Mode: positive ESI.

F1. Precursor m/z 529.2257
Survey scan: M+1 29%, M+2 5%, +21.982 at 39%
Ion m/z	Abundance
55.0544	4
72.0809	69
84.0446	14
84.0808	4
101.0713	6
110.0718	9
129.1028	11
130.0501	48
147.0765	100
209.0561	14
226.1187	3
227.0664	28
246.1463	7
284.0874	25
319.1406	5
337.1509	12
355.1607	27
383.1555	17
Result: Ion C21H33N6O10+, likely [M+H]+ of C21H32N6O10; structure open. Estimated probability 0.87. Eluted at 4.0 min. Energy setting: 32.
Peak assignments: 383.1555 C16H23N4O7+; 319.1406 C15H19N4O4+; 284.0874 C11H14N3O6+; 227.0664 C9H11N2O5+; 209.0561 C9H9N2O4+; 147.0765 C5H11N2O3+; 130.0501 C5H8NO3+; 129.1028 C6H13N2O+; 110.0718 C5H8N3+; 101.0713 C4H9N2O+; 84.0808 C5H10N+; 84.0446 C4H6NO+; 72.0809 C4H10N+
Possible structures for C21H32N6O10 [M+H]+ (probability): CC(C)C(NC(=O)CNC(=O)C(CC(=O)O)NC(=O)C1CCC(=O)N1)C(=O)NC(CCC(N)=O)C(=O)O (in silico), p=16%; none of these, p=84%

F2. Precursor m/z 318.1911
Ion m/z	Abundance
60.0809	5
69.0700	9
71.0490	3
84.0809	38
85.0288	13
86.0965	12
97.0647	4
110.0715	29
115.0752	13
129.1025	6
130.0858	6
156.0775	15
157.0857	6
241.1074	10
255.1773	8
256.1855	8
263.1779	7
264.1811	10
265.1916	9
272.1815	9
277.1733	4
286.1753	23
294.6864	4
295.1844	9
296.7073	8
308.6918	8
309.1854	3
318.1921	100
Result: A weak lead: CAR 8:1;O2, C15H27NO6, [M+H]+. Estimated probability 0.59. The spectrum may be mixed. Eluted at 4.1 min. Energy setting: 32.
Peak assignments: 318.1921 precursor; 264.1811 C12H26NO5+ (C3H2O lost); 241.1074 C12H17O5+ (C3H11NO lost); 157.0857 C8H13O3+; 130.0858 C6H12NO2+; 115.0752 C6H11O2+; 97.0647 C6H9O+; 86.0965 C5H12N+; 85.0288 C4H5O2+; 84.0809 C5H10N+; 71.0490 C4H7O+; 69.0700 C5H9+; 60.0809 C3H10N+

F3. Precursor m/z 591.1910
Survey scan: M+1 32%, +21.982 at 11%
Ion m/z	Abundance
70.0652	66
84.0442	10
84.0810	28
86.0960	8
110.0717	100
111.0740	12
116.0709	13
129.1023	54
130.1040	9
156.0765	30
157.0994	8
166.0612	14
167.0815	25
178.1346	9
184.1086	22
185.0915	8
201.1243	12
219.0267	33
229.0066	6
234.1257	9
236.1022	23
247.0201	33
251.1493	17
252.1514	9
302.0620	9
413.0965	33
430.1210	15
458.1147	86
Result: Fragments with one fitting formula: 167.0815 C8H11N2O2+, 156.0765 C6H10N3O2+, 129.1023 C6H13N2O+, 116.0709 C5H10NO2+, 110.0717 C5H8N3+, 86.0960 C5H12N+, 84.0810 C5H10N+, 84.0442 C4H6NO+, 70.0652 C4H8N+. Often a marker: 110.0717 (histidine immonium), 84.0810 (lysine or pipecolate immonium), 70.0652 (proline immonium); isomers are possible. Eluted at 4.1 min. Energy setting: 32.

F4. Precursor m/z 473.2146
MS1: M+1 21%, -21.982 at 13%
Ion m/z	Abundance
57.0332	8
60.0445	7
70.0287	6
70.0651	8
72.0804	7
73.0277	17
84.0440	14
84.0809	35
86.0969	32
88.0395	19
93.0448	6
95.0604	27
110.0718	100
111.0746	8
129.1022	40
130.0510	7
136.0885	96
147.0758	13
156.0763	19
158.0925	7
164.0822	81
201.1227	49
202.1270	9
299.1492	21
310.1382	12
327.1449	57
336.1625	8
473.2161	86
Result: Fragments with one fitting formula: 158.0925 C6H12N3O2+, 129.1022 C6H13N2O+, 110.0718 C5H8N3+, 95.0604 C5H7N2+, 93.0448 C5H5N2+, 88.0395 C3H6NO2+, 86.0969 C5H12N+, 84.0809 C5H10N+, 84.0440 C4H6NO+, 72.0804 C4H10N+, 70.0651 C4H8N+, 70.0287 C3H4NO+, 60.0445 C2H6NO+, 57.0332 C3H5O+. Often a marker: 110.0718 (histidine immonium), 86.0969 (leucine or isoleucine immonium), 84.0809 (lysine or pipecolate immonium); isomers are possible. Formula candidates: C22H29N6O6+ 0.12. Eluted at 4.2 min. Energy setting: 32.

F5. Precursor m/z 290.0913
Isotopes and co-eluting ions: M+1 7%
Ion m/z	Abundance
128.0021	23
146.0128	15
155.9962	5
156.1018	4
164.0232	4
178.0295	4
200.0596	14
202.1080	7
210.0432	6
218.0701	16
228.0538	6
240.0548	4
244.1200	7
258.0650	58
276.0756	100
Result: Likely metal adduct ion. Estimated probability 0.86. Eluted at 4.2 min. Energy setting: 32.

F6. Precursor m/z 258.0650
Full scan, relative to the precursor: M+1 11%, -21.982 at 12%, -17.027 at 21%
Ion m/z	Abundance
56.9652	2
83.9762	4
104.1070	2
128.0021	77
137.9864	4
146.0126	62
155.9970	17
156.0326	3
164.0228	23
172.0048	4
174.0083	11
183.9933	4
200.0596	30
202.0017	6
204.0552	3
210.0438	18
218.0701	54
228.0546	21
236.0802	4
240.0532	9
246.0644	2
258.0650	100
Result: Probably not a sample metabolite as such: calcium adduct ion, CaC9H16NO5+. Estimated probability 0.90. Eluted at 4.2 min. Energy setting: 32.

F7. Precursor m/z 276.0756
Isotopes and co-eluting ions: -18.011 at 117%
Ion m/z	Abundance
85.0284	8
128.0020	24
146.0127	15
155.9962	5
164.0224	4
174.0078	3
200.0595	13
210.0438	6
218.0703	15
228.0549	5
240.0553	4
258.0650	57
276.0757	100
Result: Likely metal adduct ion. Estimated probability 0.73. Eluted at 4.2 min. Energy setting: 32.

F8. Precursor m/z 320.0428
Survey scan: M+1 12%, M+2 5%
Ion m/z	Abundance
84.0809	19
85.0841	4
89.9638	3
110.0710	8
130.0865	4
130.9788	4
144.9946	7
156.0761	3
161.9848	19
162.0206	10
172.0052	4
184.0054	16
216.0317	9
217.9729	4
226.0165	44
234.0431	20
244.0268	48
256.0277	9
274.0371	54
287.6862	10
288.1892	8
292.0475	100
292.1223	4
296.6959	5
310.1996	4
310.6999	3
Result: Probably not a sample metabolite as such: iron adduct ion, FeC11H17N2O4Na+. This scan alone may not settle the call. Estimated probability 0.75. Eluted at 4.2 min. Energy setting: 32.

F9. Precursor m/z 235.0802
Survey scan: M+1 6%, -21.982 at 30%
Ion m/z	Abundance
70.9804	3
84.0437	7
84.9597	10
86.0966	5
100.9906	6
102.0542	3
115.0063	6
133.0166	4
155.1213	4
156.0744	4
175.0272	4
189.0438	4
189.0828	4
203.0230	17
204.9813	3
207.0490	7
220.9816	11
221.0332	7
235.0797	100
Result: The ion is C8H12N4NaO3+. Another ion of the same compound would help confirm this. Eluted at 4.2 min. Energy setting: 32.

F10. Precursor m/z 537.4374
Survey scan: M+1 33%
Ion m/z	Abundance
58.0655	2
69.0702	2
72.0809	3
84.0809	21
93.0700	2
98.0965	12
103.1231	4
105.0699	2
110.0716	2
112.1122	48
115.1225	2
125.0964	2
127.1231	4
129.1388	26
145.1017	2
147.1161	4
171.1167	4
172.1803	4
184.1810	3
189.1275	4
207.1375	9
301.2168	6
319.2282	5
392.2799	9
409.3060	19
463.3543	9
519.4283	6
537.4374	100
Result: Mass differences fit H2O to 519.4283. Formula candidates: C30H57N4O4+ 0.53. Top candidate: [M+H]+ of C30H56N4O4. If C30H57N4O4+: peaks explained: 519.4283 C30H55N4O3+, 463.3543 C27H47N2O4+, 409.3060 C23H41N2O4+, 392.2799 C23H38NO4+, 319.2282 C20H31O3+, 207.1375 C13H19O2+, 189.1275 C13H17O+, 184.1810 C10H22N3+, 172.1803 C9H22N3+, 171.1167 C13H15+, 147.1161 C11H15+, 145.1017 C11H13+, 129.1388 C7H17N2+, 127.1231 C7H15N2+, 125.0964 C8H13O+, 112.1122 C7H14N+, 110.0716 C5H8N3+, 105.0699 C8H9+, 103.1231 C5H15N2+, 98.0965 C6H12N+, 93.0700 C7H9+, 84.0809 C5H10N+, 72.0809 C4H10N+, 69.0702 C5H9+, 58.0655 C3H8N+. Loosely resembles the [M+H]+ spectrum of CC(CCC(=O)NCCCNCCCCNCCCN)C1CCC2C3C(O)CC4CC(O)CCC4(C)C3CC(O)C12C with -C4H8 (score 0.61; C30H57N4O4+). Eluted at 4.2 min. Energy setting: 32.

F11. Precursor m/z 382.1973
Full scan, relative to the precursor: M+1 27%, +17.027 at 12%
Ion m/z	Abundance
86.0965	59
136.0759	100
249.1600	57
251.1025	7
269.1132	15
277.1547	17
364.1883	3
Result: Ion C18H28N3O6+, likely [M+H]+ of C18H27N3O6; structure open. Likely class: Polypeptides. Estimated probability 1.00. Eluted at 4.3 min. Energy setting: 32.
Peak assignments: 277.1547 C15H21N2O3+; 269.1132 C12H17N2O5+; 251.1025 C12H15N2O4+; 249.1600 C14H21N2O2+; 136.0759 C8H10NO+; 86.0965 C5H12N+
Possible structures for C18H27N3O6 [M+H]+ (probability): Leu-Tyr-Ser, CC(C)CC(N)C(=O)NC(Cc1ccc(O)cc1)C(=O)NC(CO)C(=O)O, p=30%; Ile-Tyr-Ser, CCC(C)C(N)C(=O)NC(Cc1ccc(O)cc1)C(=O)NC(CO)C(=O)O, p=4%; none of these, p=66%

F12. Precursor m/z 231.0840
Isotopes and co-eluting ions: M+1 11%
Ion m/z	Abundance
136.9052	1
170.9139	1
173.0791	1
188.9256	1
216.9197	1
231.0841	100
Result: Ion formula probably C8H16NaO6+. Eluted at 4.3 min. Energy setting: 32.

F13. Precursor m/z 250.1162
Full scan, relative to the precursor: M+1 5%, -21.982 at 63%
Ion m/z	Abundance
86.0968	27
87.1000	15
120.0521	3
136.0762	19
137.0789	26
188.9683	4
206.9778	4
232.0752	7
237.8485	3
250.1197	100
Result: Fragments with one fitting formula: 136.0762 C8H10NO+, 86.0968 C5H12N+. Often a marker: 136.0762 (tyrosine immonium), 86.0968 (leucine or isoleucine immonium); isomers are possible. Eluted at 4.3 min. Energy setting: 32.

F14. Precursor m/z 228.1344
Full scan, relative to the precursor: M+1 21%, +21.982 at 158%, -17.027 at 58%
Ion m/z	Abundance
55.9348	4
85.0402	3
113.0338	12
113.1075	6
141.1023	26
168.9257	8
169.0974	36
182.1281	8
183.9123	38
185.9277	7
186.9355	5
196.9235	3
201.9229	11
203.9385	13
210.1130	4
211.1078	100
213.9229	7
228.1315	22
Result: Ion formula probably C10H18N3O3+. This spectrum alone may not be enough to confirm it. Estimated probability 0.84. Eluted at 4.3 min. Energy setting: 32.
Peak assignments: 211.1078 C10H15N2O3+ (NH3 lost); 182.1281 C9H16N3O+ (CH2O2 lost); 169.0974 C8H13N2O2+ (C2H5NO lost); 141.1023 C7H13N2O+ (C3H5NO2 lost); 113.1075 C6H13N2+; 113.0338 C4H5N2O2+
Possible structures for C10H17N3O3 [M+H]+ (probability): CC(C)CC1NC(=O)C(CC(N)=O)NC1=O, p=8%; Cordycedipeptide A, CCC(C)C1NC(=O)C(CC(N)=O)NC1=O, p=6%; none of these, p=86%

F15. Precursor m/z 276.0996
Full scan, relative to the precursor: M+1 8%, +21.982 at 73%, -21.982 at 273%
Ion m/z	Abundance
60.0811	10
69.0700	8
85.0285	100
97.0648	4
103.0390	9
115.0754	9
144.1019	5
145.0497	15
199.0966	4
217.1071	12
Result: Fragments with one fitting formula: 145.0497 C6H9O4+, 144.1019 C7H14NO2+, 115.0754 C6H11O2+, 103.0390 C4H7O3+, 85.0285 C4H5O2+, 69.0700 C5H9+, 60.0811 C3H10N+. Often a marker: 85.0285 (the acylcarnitine marker); isomers are possible. Eluted at 4.3 min. Energy setting: 32.

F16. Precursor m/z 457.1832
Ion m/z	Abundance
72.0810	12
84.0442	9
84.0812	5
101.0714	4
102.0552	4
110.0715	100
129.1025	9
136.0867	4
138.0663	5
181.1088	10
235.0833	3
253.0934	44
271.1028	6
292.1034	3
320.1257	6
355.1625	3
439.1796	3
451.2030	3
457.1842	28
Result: [M+H]+ of C21H24N6O6; probably NC(Cc1cnc[nH]1)C(=O)NC(CC(=O)O)C(=O)NC(Cc1c[nH]c2ccccc12)C(=O)O or a near isomer. Likely class: Polypeptides. Estimated probability 0.73. The spectrum may be mixed. Eluted at 4.3 min. Energy setting: 32.
Peak assignments: 457.1842 precursor; 253.0934 C10H13N4O4+; 181.1088 C8H13N4O+; 138.0663 C6H8N3O+; 129.1025 C6H13N2O+; 110.0715 C5H8N3+; 102.0552 C4H8NO2+; 84.0812 C5H10N+; 84.0442 C4H6NO+; 72.0810 C4H10N+
Possible structures for C21H24N6O6 [M+H]+ (probability): NC(Cc1cnc[nH]1)C(=O)NC(CC(=O)O)C(=O)NC(Cc1c[nH]c2ccccc12)C(=O)O, p=73%; none of these, p=27%

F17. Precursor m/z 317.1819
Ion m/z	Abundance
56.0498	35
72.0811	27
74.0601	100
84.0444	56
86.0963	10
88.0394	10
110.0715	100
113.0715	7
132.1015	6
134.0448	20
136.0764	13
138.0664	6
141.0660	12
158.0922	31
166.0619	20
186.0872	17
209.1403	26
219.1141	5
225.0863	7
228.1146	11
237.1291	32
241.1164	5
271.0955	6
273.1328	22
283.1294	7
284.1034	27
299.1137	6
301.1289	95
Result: Ion C13H25N4O5+, likely [M+H]+ of C13H24N4O5; structure open. Likely class: Polypeptides. This scan alone may not settle the call. Estimated probability 0.93. The spectrum may be mixed. Eluted at 4.3 min. Energy setting: 32.
Peak assignments: 273.1328 C11H19N3O5+•; 225.0863 C10H13N2O4+ (C3H12N2O lost); 209.1403 C10H17N4O+; 186.0872 C7H12N3O3+; 166.0619 C7H8N3O2+; 158.0922 C6H12N3O2+; 141.0660 C6H9N2O2+; 138.0664 C6H8N3O+; 136.0764 C8H10NO+; 134.0448 C4H8NO4+; 132.1015 C6H14NO2+; 113.0715 C5H9N2O+; 110.0715 C5H8N3+; 88.0394 C3H6NO2+; 86.0963 C5H12N+; 84.0444 C4H6NO+; 74.0601 C3H8NO+; 72.0811 C4H10N+; 56.0498 C3H6N+
Possible structures for C13H24N4O5 [M+H]+ (probability): Asn-Ala-Leu, CC(C)CC(NC(=O)C(C)NC(=O)C(N)CC(N)=O)C(=O)O, p=17%; Asn-Ala-Ile, CCC(C)C(NC(=O)C(C)NC(=O)C(N)CC(N)=O)C(=O)O, p=10%; none of these, p=73%

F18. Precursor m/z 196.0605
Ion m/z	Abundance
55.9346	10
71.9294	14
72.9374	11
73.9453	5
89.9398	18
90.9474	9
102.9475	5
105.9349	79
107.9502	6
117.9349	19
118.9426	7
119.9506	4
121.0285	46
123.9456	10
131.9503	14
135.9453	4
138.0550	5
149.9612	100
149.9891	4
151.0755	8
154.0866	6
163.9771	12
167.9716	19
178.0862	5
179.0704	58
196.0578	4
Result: The ion is C9H10NO4+. Some main peaks are unassigned, so the spectrum may be mixed. The spectrum may be mixed. Eluted at 4.4 min. Energy setting: 32.

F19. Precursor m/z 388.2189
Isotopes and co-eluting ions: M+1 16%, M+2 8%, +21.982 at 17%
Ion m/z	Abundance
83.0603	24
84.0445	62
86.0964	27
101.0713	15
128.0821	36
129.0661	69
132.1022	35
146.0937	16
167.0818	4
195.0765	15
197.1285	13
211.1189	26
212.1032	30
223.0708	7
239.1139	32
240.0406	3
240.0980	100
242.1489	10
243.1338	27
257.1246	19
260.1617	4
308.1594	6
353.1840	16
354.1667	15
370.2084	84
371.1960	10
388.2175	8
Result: Tentatively Gln-Gln-Ile, CCC(C)C(NC(=O)C(CCC(N)=O)NC(=O)C(N)CCC(N)=O)C(=O)O or a related isomer (C16H29N5O6, [M+H]+). Estimated probability 0.51. Eluted at 4.4 min. Energy setting: 32.
Peak assignments: 388.2175 precursor; 370.2084 C16H28N5O5+ (H2O lost); 260.1617 C11H22N3O4+; 257.1246 C10H17N4O4+; 243.1338 C11H19N2O4+; 240.0980 C10H14N3O4+; 239.1139 C10H15N4O3+; 212.1032 C9H14N3O3+; 211.1189 C9H15N4O2+; 197.1285 C10H17N2O2+; 195.0765 C9H11N2O3+; 167.0818 C8H11N2O2+; 132.1022 C6H14NO2+; 129.0661 C5H9N2O2+; 128.0821 C5H10N3O+; 101.0713 C4H9N2O+; 86.0964 C5H12N+; 84.0445 C4H6NO+; 83.0603 C4H7N2+
Possible structures for C16H29N5O6 [M+H]+ (probability): Gln-Gln-Leu, CC(C)CC(NC(=O)C(CCC(N)=O)NC(=O)C(N)CCC(N)=O)C(=O)O, p=28%; Gln-Gln-Ile, CCC(C)C(NC(=O)C(CCC(N)=O)NC(=O)C(N)CCC(N)=O)C(=O)O, p=15%; none of these, p=57%

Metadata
Organism: Homo sapiens
Instrument: Thermo Q Exactive HF-X Orbitrap
Preparation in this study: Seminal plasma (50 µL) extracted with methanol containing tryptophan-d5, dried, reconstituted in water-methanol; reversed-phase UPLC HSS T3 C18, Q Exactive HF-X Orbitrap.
This injection: material: seminal plasma; birth outcome: Live birth; clinical group: low semen quality; chromatography: Reversed phase; Acquity UPLC HSS T3 C18 (100 x 2.1mm, 1.8um)
Title: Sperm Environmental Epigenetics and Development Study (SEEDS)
